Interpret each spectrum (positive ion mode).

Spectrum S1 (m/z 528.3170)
mass_to_charge:79.055 | h:34 | id:C6H7+; mass_to_charge:81.071 | h:40 | id:C6H9+; mass_to_charge:91.055 | h:43 | id:C7H7+; mass_to_charge:93.070 | h:43 | id:C7H9+; mass_to_charge:95.086 | h:37 | id:C7H11+
mass_to_charge:105.070 | h:59 | id:C8H9+; mass_to_charge:107.086 | h:35 | id:C8H11+; mass_to_charge:109.102 | h:27 | id:C8H13+; mass_to_charge:117.070 | h:32 | id:C9H9+; mass_to_charge:119.086 | h:54 | id:C9H11+
mass_to_charge:121.101 | h:40 | id:C9H13+; mass_to_charge:129.070 | h:26 | id:C10H9+; mass_to_charge:131.086 | h:60 | id:C10H11+; mass_to_charge:133.101 | h:57 | id:C10H13+; mass_to_charge:135.117 | h:28 | id:C10H15+
mass_to_charge:145.101 | h:53 | id:C11H13+; mass_to_charge:147.117 | h:34 | id:C11H15+; mass_to_charge:159.117 | h:54 | id:C12H15+; mass_to_charge:161.133 | h:34 | id:C12H17+; mass_to_charge:169.101 | h:34 | id:C13H13+
mass_to_charge:173.133 | h:57 | id:C13H17+; mass_to_charge:183.117 | h:30 | id:C14H15+; mass_to_charge:197.133 | h:29 | id:C15H17+; mass_to_charge:213.164 | h:32 | id:C16H21+; mass_to_charge:215.180 | h:100 | id:C16H23+
mass_to_charge:229.195 | h:47 | id:C17H25+; mass_to_charge:239.180 | h:65 | id:C18H23+; mass_to_charge:257.190 | h:54 | id:C18H25O+
Call: Tentative composition C27H46NO9+. Estimated probability 0.60. Retention time: 585 s.

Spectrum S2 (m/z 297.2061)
mass_to_charge:81.071 | h:41 | id:C6H9+; mass_to_charge:93.070 | h:38 | id:C7H9+; mass_to_charge:95.086 | h:42 | id:C7H11+; mass_to_charge:105.070 | h:44 | id:C8H9+; mass_to_charge:107.086 | h:60 | id:C8H11+
mass_to_charge:109.102 | h:32 | id:C8H13+; mass_to_charge:111.081 | h:32 | id:C7H11O+; mass_to_charge:119.086 | h:45 | id:C9H11+; mass_to_charge:121.101 | h:51 | id:C9H13+; mass_to_charge:131.086 | h:32 | id:C10H11+
mass_to_charge:133.102 | h:32 | id:C10H13+; mass_to_charge:135.081 | h:39 | id:C9H11O+; mass_to_charge:145.101 | h:50 | id:C11H13+; mass_to_charge:159.081 | h:32 | id:C11H11O+; mass_to_charge:159.117 | h:55 | id:C12H15+
mass_to_charge:161.060 | h:45 | id:C10H9O2+; mass_to_charge:173.096 | h:32; mass_to_charge:187.112 | h:52; mass_to_charge:195.117 | h:33 | id:C15H15+; mass_to_charge:201.127 | h:48 | id:C14H17O+
mass_to_charge:205.122 | h:48; mass_to_charge:227.107 | h:100; mass_to_charge:233.117 | h:64; mass_to_charge:237.130 | h:41; mass_to_charge:237.184 | h:59
mass_to_charge:241.123 | h:32; mass_to_charge:279.173 | h:32; mass_to_charge:279.196 | h:34 | id:C17H27O3+
Call: The ion is C17H29O4+. A better scan would help confirm this. Estimated probability 0.95. Retention time: 586 s.

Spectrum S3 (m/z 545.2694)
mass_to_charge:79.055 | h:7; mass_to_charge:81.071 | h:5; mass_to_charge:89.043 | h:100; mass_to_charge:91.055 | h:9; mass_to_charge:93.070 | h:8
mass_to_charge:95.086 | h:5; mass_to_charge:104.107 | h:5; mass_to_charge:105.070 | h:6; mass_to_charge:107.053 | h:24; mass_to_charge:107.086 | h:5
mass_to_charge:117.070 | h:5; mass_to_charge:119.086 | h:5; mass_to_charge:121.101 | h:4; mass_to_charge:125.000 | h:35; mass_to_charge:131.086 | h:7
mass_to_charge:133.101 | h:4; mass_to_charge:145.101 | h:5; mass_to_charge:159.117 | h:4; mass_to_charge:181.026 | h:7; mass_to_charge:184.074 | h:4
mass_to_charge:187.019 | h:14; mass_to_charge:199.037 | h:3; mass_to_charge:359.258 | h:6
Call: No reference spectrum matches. Candidate ion formulas, none certain: C27H46O7PS+ (score 0.09, explains 97%). Fragments with one fitting formula: 131.086 C10H11+, 119.086 C9H11+, 117.070 C9H9+, 105.070 C8H9+, 95.086 C7H11+, 93.070 C7H9+, 91.055 C7H7+, 81.071 C6H9+, 79.055 C6H7+. Retention time: 587 s.

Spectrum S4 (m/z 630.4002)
mass_to_charge:79.055 | h:8 | id:C6H7+; mass_to_charge:81.071 | h:6 | id:C6H9+; mass_to_charge:91.055 | h:8 | id:C7H7+; mass_to_charge:93.070 | h:10 | id:C7H9+; mass_to_charge:95.050 | h:6 | id:C6H7O+
mass_to_charge:95.086 | h:7 | id:C7H11+; mass_to_charge:96.045 | h:23 | id:C5H6NO+; mass_to_charge:105.070 | h:9 | id:C8H9+; mass_to_charge:107.086 | h:7 | id:C8H11+; mass_to_charge:109.065 | h:6 | id:C7H9O+
mass_to_charge:119.086 | h:10 | id:C9H11+; mass_to_charge:121.101 | h:6 | id:C9H13+; mass_to_charge:131.086 | h:8 | id:C10H11+; mass_to_charge:133.101 | h:7 | id:C10H13+; mass_to_charge:135.081 | h:4 | id:C9H11O+
mass_to_charge:143.086 | h:6 | id:C11H11+; mass_to_charge:145.101 | h:8 | id:C11H13+; mass_to_charge:147.081 | h:4 | id:C10H11O+; mass_to_charge:149.096 | h:4 | id:C10H13O+; mass_to_charge:157.101 | h:6 | id:C12H13+
mass_to_charge:159.117 | h:5 | id:C12H15+; mass_to_charge:161.096 | h:5 | id:C11H13O+; mass_to_charge:171.117 | h:4 | id:C13H15+; mass_to_charge:172.061 | h:22 | id:C7H10NO4+; mass_to_charge:175.112 | h:5 | id:C12H15O+
mass_to_charge:184.073 | h:5; mass_to_charge:598.375 | h:100 | id:C35H52NO7+; mass_to_charge:630.403 | h:33 | id:C36H56NO8+ (precursor)
Call: Tentative composition C36H56NO8+. Estimated probability 0.88. Retention time: 587 s.

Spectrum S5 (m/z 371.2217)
mass_to_charge:81.071 | h:7 | id:C6H9+; mass_to_charge:91.055 | h:5 | id:C7H7+; mass_to_charge:93.070 | h:5 | id:C7H9+; mass_to_charge:95.050 | h:5 | id:C6H7O+; mass_to_charge:95.086 | h:9 | id:C7H11+
mass_to_charge:105.070 | h:5 | id:C8H9+; mass_to_charge:107.086 | h:8 | id:C8H11+; mass_to_charge:109.065 | h:6 | id:C7H9O+; mass_to_charge:109.102 | h:7 | id:C8H13+; mass_to_charge:119.086 | h:8 | id:C9H11+
mass_to_charge:121.065 | h:5 | id:C8H9O+; mass_to_charge:121.102 | h:8 | id:C9H13+; mass_to_charge:131.085 | h:5 | id:C10H11+; mass_to_charge:133.101 | h:6 | id:C10H13+; mass_to_charge:135.080 | h:4 | id:C9H11O+
mass_to_charge:145.101 | h:6 | id:C11H13+; mass_to_charge:147.081 | h:5 | id:C10H11O+; mass_to_charge:157.101 | h:6 | id:C12H13+; mass_to_charge:159.117 | h:5 | id:C12H15+; mass_to_charge:173.096 | h:5 | id:C12H13O+
mass_to_charge:180.115 | h:6 | id:C11H16O2+•; mass_to_charge:187.112 | h:5 | id:C13H15O+; mass_to_charge:201.128 | h:5 | id:C14H17O+; mass_to_charge:229.123 | h:5 | id:C15H17O2+; mass_to_charge:237.128 | h:5 | id:C17H17O+
mass_to_charge:268.264 | h:33; mass_to_charge:311.164 | h:5 | id:C20H23O3+; mass_to_charge:371.223 | h:100 | id:C23H31O4+ (precursor)
Call: The ion is C23H31O4+. Estimated probability 1.00. Retention time: 588 s.

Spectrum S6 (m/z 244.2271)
mass_to_charge:81.070 | h:17 | id:C6H9+; mass_to_charge:83.086 | h:14 | id:C6H11+; mass_to_charge:85.102 | h:18 | id:C6H13+; mass_to_charge:95.086 | h:43 | id:C7H11+; mass_to_charge:97.101 | h:5 | id:C7H13+
mass_to_charge:107.086 | h:5 | id:C8H11+; mass_to_charge:109.102 | h:38 | id:C8H13+; mass_to_charge:121.101 | h:7 | id:C9H13+; mass_to_charge:123.117 | h:16 | id:C9H15+; mass_to_charge:134.104 | h:8
mass_to_charge:137.990 | h:5; mass_to_charge:145.102 | h:7; mass_to_charge:148.076 | h:86; mass_to_charge:152.115 | h:6; mass_to_charge:180.110 | h:10
mass_to_charge:183.173 | h:8; mass_to_charge:184.120 | h:8; mass_to_charge:187.099 | h:20; mass_to_charge:191.179 | h:11 | id:C14H23+; mass_to_charge:198.135 | h:11
mass_to_charge:214.122 | h:18; mass_to_charge:216.111 | h:6; mass_to_charge:226.130 | h:9; mass_to_charge:226.217 | h:25 | id:C14H28NO+; mass_to_charge:226.252 | h:12
mass_to_charge:227.201 | h:100 | id:C14H27O2+; mass_to_charge:229.146 | h:17; mass_to_charge:244.225 | h:60 | id:C14H30NO2+ (precursor)
Call: Tentatively N-lauroylethanolamine, CCCCCCCCCCCC(=O)NCCO or a related isomer (C14H29NO2, [M+H]+). Class: Organonitrogen compounds. Estimated probability 0.65. Retention time: 590 s.

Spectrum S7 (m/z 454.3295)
mass_to_charge:81.071 | h:6 | id:C6H9+; mass_to_charge:86.097 | h:11 | id:C5H12N+; mass_to_charge:93.070 | h:5 | id:C7H9+; mass_to_charge:95.086 | h:5 | id:C7H11+; mass_to_charge:97.065 | h:4 | id:C6H9O+
mass_to_charge:104.107 | h:100 | id:C5H14NO+; mass_to_charge:105.070 | h:4 | id:C8H9+; mass_to_charge:107.086 | h:5 | id:C8H11+; mass_to_charge:109.065 | h:4; mass_to_charge:109.102 | h:4 | id:C8H13+
mass_to_charge:119.086 | h:6 | id:C9H11+; mass_to_charge:121.102 | h:4 | id:C9H13+; mass_to_charge:125.000 | h:5 | id:C2H6O4P+; mass_to_charge:133.101 | h:4 | id:C10H13+; mass_to_charge:145.101 | h:4 | id:C11H13+
mass_to_charge:147.117 | h:4 | id:C11H15+; mass_to_charge:159.081 | h:5 | id:C11H11O+; mass_to_charge:159.117 | h:4; mass_to_charge:171.116 | h:4; mass_to_charge:184.073 | h:13 | id:C5H15NO4P+
mass_to_charge:217.122 | h:4; mass_to_charge:285.149 | h:4; mass_to_charge:313.145 | h:4; mass_to_charge:345.171 | h:5; mass_to_charge:373.163 | h:5
mass_to_charge:387.176 | h:4; mass_to_charge:405.189 | h:6; mass_to_charge:454.326 | h:14 | id:C22H49NO6P+ (precursor)
Call: Tentatively the lipid LPC O-14:0 (C22H48NO6P, [M+H]+). Estimated probability 0.70. Retention time: 591 s.

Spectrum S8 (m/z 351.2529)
mass_to_charge:79.055 | h:23 | id:C6H7+; mass_to_charge:81.071 | h:41 | id:C6H9+; mass_to_charge:91.055 | h:23 | id:C7H7+; mass_to_charge:93.070 | h:38 | id:C7H9+; mass_to_charge:95.086 | h:46 | id:C7H11+
mass_to_charge:105.070 | h:47 | id:C8H9+; mass_to_charge:107.086 | h:35 | id:C8H11+; mass_to_charge:109.102 | h:27 | id:C8H13+; mass_to_charge:119.086 | h:54 | id:C9H11+; mass_to_charge:121.101 | h:45 | id:C9H13+
mass_to_charge:131.086 | h:28 | id:C10H11+; mass_to_charge:133.101 | h:46 | id:C10H13+; mass_to_charge:135.117 | h:35 | id:C10H15+; mass_to_charge:145.101 | h:35 | id:C11H13+; mass_to_charge:147.117 | h:53 | id:C11H15+
mass_to_charge:157.101 | h:28 | id:C12H13+; mass_to_charge:159.117 | h:38 | id:C12H15+; mass_to_charge:161.133 | h:87 | id:C12H17+; mass_to_charge:163.112 | h:26 | id:C11H15O+; mass_to_charge:171.117 | h:41 | id:C13H15+
mass_to_charge:173.133 | h:31 | id:C13H17+; mass_to_charge:175.148 | h:51 | id:C13H19+; mass_to_charge:185.133 | h:24 | id:C14H17+; mass_to_charge:199.148 | h:28; mass_to_charge:241.195 | h:66 | id:C18H25+
mass_to_charge:259.206 | h:100 | id:C18H27O+; mass_to_charge:333.243 | h:23 | id:C21H33O3+; mass_to_charge:351.253 | h:66 | id:C21H35O4+ (precursor)
Call: Probably MG 18:4, C21H34O4, as [M+H]+. Estimated probability 0.70. Retention time: 591 s.

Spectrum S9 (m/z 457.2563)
mass_to_charge:81.071 | h:14 | id:C6H9+; mass_to_charge:91.055 | h:6 | id:C7H7+; mass_to_charge:93.070 | h:9 | id:C7H9+; mass_to_charge:95.050 | h:7 | id:C6H7O+; mass_to_charge:95.086 | h:16 | id:C7H11+
mass_to_charge:105.070 | h:8 | id:C8H9+; mass_to_charge:107.086 | h:11 | id:C8H11+; mass_to_charge:109.065 | h:7 | id:C7H9O+; mass_to_charge:109.102 | h:11 | id:C8H13+; mass_to_charge:119.061 | h:22
mass_to_charge:119.086 | h:9 | id:C9H11+; mass_to_charge:121.101 | h:9 | id:C9H13+; mass_to_charge:123.081 | h:6 | id:C8H11O+; mass_to_charge:123.117 | h:7 | id:C9H15+; mass_to_charge:131.086 | h:6 | id:C10H11+
mass_to_charge:133.102 | h:7 | id:C10H13+; mass_to_charge:135.080 | h:6 | id:C9H11O+; mass_to_charge:145.101 | h:8 | id:C11H13+; mass_to_charge:147.080 | h:6 | id:C10H11O+; mass_to_charge:147.117 | h:6 | id:C11H15+
mass_to_charge:155.011 | h:11 | id:C3H8O5P+; mass_to_charge:157.101 | h:6 | id:C12H13+; mass_to_charge:159.117 | h:7 | id:C12H15+; mass_to_charge:175.112 | h:7 | id:C12H15O+; mass_to_charge:283.169 | h:36
mass_to_charge:285.243 | h:100 | id:C17H33O3+; mass_to_charge:339.232 | h:13 | id:C16H36O5P+; mass_to_charge:421.233 | h:6
Call: Probably LPG 14:0, C20H41O9P, as [M+H]+. Estimated probability 0.81. Retention time: 592 s.

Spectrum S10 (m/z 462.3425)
mass_to_charge:86.097 | h:4; mass_to_charge:104.107 | h:100 | id:C5H14NO+; mass_to_charge:132.102 | h:20 | id:C6H14NO2+; mass_to_charge:462.343 | h:88 | id:C24H48NO7+ (precursor)
Call: Tentatively LDGCC 14:0, CCCCCCCCCCCCCC(=O)OCC(O)COC(OCC[N+](C)(C)C)C(=O)[O-] or a related isomer (C24H47NO7, [M+H]+). Estimated probability 0.63. Retention time: 592 s.
Structure candidates for C24H47NO7 [M+H]+, most likely first: LDGCC 14:0, CCCCCCCCCCCCCC(=O)OCC(O)COC(OCC[N+](C)(C)C)C(=O)[O-], p=63%; none of these, p=37%

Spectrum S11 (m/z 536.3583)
mass_to_charge:86.097 | h:5 | id:C5H12N+; mass_to_charge:104.107 | h:100 | id:C5H14NO+; mass_to_charge:132.102 | h:20 | id:C6H14NO2+; mass_to_charge:184.074 | h:6; mass_to_charge:536.359 | h:69 | id:C30H50NO7+ (precursor)
Call: The ion is C30H50NO7+. A better scan would help confirm this. Estimated probability 0.92. Retention time: 593 s.

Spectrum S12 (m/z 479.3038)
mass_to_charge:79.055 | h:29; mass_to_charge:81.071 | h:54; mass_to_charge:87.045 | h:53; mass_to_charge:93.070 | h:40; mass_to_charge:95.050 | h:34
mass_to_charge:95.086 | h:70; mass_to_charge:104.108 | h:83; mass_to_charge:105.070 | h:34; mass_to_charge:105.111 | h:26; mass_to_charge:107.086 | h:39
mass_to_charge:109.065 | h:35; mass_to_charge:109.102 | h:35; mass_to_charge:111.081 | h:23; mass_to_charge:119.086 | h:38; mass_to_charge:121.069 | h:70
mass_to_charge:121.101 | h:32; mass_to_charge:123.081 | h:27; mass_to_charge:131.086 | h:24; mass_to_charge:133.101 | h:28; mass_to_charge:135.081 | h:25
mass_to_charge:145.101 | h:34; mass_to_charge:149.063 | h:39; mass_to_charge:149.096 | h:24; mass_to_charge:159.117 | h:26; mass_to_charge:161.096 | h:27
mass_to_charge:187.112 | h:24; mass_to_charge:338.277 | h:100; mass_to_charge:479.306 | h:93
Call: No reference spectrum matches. Formula: undetermined. Fragments with one fitting formula: 159.117 C12H15+, 145.101 C11H13+, 135.081 C9H11O+, 131.086 C10H11+, 123.081 C8H11O+, 121.101 C9H13+, 119.086 C9H11+, 111.081 C7H11O+, 109.102 C8H13+, 109.065 C7H9O+, 107.086 C8H11+, 105.070 C8H9+, 104.108 C5H14NO+, 95.086 C7H11+, 95.050 C6H7O+, 93.070 C7H9+, 87.045 C4H7O2+, 81.071 C6H9+, 79.055 C6H7+. Commonly read as 104.108 (choline), though other structures fit. Retention time: 593 s.

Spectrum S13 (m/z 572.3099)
mass_to_charge:79.055 | h:6 | id:C6H7+; mass_to_charge:81.070 | h:32 | id:C6H9+; mass_to_charge:83.086 | h:20 | id:C6H11+; mass_to_charge:91.055 | h:5 | id:C7H7+; mass_to_charge:93.070 | h:11 | id:C7H9+
mass_to_charge:95.086 | h:25 | id:C7H11+; mass_to_charge:97.065 | h:7 | id:C6H9O+; mass_to_charge:97.102 | h:18 | id:C7H13+; mass_to_charge:107.086 | h:13 | id:C8H11+; mass_to_charge:109.102 | h:17 | id:C8H13+
mass_to_charge:111.081 | h:6 | id:C7H11O+; mass_to_charge:111.117 | h:6 | id:C8H15+; mass_to_charge:121.101 | h:46 | id:C9H13+; mass_to_charge:123.117 | h:19 | id:C9H15+; mass_to_charge:125.096 | h:4
mass_to_charge:127.039 | h:4; mass_to_charge:135.117 | h:42 | id:C10H15+; mass_to_charge:137.133 | h:13 | id:C10H17+; mass_to_charge:139.112 | h:5 | id:C9H15O+; mass_to_charge:149.132 | h:19 | id:C11H17+
mass_to_charge:163.148 | h:10 | id:C12H19+; mass_to_charge:191.001 | h:5 | id:C6H7O5S+; mass_to_charge:219.211 | h:71 | id:C16H27+; mass_to_charge:237.221 | h:100 | id:C16H29O+; mass_to_charge:255.232 | h:21 | id:C16H31O2+
mass_to_charge:311.258 | h:89; mass_to_charge:329.269 | h:28 | id:C19H37O4+; mass_to_charge:537.273 | h:4 | id:C25H45O10S+
Call: Probably SQMG 16:1, C25H46O11S, as [M+NH4]+. Estimated probability 0.79. Retention time: 594 s.

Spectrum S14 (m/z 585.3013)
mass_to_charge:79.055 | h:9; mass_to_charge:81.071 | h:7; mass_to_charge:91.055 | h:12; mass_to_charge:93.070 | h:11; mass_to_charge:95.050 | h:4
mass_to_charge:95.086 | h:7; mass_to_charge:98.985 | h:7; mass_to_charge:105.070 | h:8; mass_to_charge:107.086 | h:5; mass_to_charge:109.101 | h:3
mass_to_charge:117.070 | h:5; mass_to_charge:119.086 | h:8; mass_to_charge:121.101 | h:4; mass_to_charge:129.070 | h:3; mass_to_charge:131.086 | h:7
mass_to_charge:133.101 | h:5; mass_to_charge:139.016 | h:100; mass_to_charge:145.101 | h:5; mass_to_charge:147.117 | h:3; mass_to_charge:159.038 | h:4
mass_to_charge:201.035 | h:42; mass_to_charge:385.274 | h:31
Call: Tentative composition C29H47NO9P+. The selected precursor is its M+1 isotope peak. Estimated probability 0.53. Retention time: 597 s.

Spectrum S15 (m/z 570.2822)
mass_to_charge:79.055 | h:10 | id:C6H7+; mass_to_charge:81.071 | h:10 | id:C6H9+; mass_to_charge:86.097 | h:15 | id:C5H12N+; mass_to_charge:88.040 | h:31 | id:C3H6NO2+; mass_to_charge:91.055 | h:13 | id:C7H7+
mass_to_charge:93.070 | h:10 | id:C7H9+; mass_to_charge:95.086 | h:8 | id:C7H11+; mass_to_charge:98.985 | h:13 | id:H4O4P+; mass_to_charge:104.107 | h:7 | id:C5H14NO+; mass_to_charge:105.070 | h:10 | id:C8H9+
mass_to_charge:106.050 | h:18 | id:C3H8NO3+; mass_to_charge:107.086 | h:7 | id:C8H11+; mass_to_charge:117.070 | h:6 | id:C9H9+; mass_to_charge:119.086 | h:9 | id:C9H11+; mass_to_charge:125.000 | h:8 | id:C2H6O4P+
mass_to_charge:131.086 | h:9 | id:C10H11+; mass_to_charge:133.101 | h:7 | id:C10H13+; mass_to_charge:143.085 | h:6 | id:C11H11+; mass_to_charge:145.101 | h:8 | id:C11H13+; mass_to_charge:151.076 | h:20 | id:C9H11O2+
mass_to_charge:152.083 | h:6; mass_to_charge:159.117 | h:5 | id:C12H15+; mass_to_charge:177.091 | h:6 | id:C11H13O2+; mass_to_charge:184.073 | h:100 | id:C5H15NO4P+; mass_to_charge:185.077 | h:34
mass_to_charge:186.078 | h:21; mass_to_charge:276.972 | h:11; mass_to_charge:385.274 | h:14
Call: Probably LPS 22:6, C28H44NO9P, as [M+H]+. Estimated probability 0.80. Retention time: 597 s.

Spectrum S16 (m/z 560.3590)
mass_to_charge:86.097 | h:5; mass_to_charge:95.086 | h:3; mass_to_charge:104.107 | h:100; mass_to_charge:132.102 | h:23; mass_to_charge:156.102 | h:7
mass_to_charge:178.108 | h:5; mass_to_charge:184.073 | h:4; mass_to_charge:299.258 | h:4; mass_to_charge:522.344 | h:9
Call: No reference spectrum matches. Candidate ion formulas, none certain: C32H50NO7+ (score 0.76, explains 97%). Assuming C32H50NO7+: peaks explained: 522.344 C29H48NO7+, 299.258 C18H35O3+, 178.108 C7H16NO4+, 156.102 C8H14NO2+, 132.102 C6H14NO2+, 104.107 C5H14NO+, 86.097 C5H12N+. Retention time: 598 s.

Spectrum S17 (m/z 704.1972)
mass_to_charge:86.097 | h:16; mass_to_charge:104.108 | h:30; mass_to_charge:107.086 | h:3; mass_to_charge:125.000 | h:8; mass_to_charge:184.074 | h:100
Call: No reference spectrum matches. Formula: undetermined. Fragments with one fitting formula: 104.108 C5H14NO+, 86.097 C5H12N+. Commonly read as 104.108 (choline), though other structures fit. Retention time: 599 s.

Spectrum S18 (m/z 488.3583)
mass_to_charge:86.097 | h:4; mass_to_charge:104.107 | h:100 | id:C5H14NO+; mass_to_charge:119.086 | h:3; mass_to_charge:132.102 | h:19 | id:C6H14NO2+; mass_to_charge:488.359 | h:84 | id:C26H50NO7+ (precursor)
Call: Likely CCCCCCC=CCCCCCCCC(=O)OCC(O)COC(OCC[N+](C)(C)C)C(=O)[O-] or a close isomer (C26H49NO7, [M+H]+). Estimated probability 0.74. Retention time: 600 s.
Structure candidates for C26H49NO7 [M+H]+, most likely first: CCCCCCC=CCCCCCCCC(=O)OCC(O)COC(OCC[N+](C)(C)C)C(=O)[O-], p=74%; none of these, p=26%

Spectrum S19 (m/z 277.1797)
mass_to_charge:81.070 | h:4; mass_to_charge:85.102 | h:21 | id:C6H13+; mass_to_charge:89.060 | h:100; mass_to_charge:107.071 | h:5 | id:C4H11O3+; mass_to_charge:111.044 | h:3
mass_to_charge:133.086 | h:20; mass_to_charge:137.060 | h:25 | id:C8H9O2+; mass_to_charge:147.044 | h:4; mass_to_charge:151.097 | h:29; mass_to_charge:165.055 | h:4
mass_to_charge:245.154 | h:4
Call: C17H25O3+; most likely C17H24O3 as [M+H]+. No structure assigned. Estimated probability 0.80. Retention time: 600 s.

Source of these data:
Source given for the study: environmental samples
Mass spectrometer: Q Exactive
Preparation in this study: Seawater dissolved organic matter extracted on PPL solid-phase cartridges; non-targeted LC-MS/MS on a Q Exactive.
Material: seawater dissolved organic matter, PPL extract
Extract: PPL solid-phase extraction
Setting: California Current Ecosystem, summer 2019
Project: Marine Environmental Metabolomics CCE 2019
